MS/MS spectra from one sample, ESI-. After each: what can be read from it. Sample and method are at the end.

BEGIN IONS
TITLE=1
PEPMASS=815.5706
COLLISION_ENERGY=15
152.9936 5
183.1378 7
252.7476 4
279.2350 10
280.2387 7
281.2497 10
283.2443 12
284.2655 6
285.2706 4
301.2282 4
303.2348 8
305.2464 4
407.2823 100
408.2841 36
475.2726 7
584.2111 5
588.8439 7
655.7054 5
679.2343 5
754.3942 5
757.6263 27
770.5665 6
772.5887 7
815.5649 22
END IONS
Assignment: Best ion formula, uncertain: C48H79O10-. Another ion of the same compound would help confirm this. Observed at 428 s.
Annotated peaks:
281.2497 C18H33O2-
283.2443 C21H31-
407.2823 C24H39O5-
815.5649 C48H79O10- (precursor)

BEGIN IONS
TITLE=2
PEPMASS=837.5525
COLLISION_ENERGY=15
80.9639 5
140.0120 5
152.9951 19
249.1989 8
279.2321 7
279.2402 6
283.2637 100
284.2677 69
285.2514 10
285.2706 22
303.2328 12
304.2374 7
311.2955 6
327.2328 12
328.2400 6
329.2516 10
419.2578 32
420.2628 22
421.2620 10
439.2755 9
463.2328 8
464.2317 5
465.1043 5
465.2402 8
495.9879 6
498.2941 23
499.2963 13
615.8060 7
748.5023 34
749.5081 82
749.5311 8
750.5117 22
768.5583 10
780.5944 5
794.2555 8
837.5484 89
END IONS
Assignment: Best ion formula, uncertain: C43H82O13P-. Observed at 428 s.

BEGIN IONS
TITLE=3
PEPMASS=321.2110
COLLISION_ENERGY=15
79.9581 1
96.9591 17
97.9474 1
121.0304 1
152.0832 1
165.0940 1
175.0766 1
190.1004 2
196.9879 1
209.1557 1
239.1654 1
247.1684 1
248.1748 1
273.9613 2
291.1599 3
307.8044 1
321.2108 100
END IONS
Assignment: Composition C16H33O4S-; not identified further. Another ion of the same compound would help confirm this. Observed at 465 s.

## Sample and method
Acquired on: Waters SYNAPT G2-S
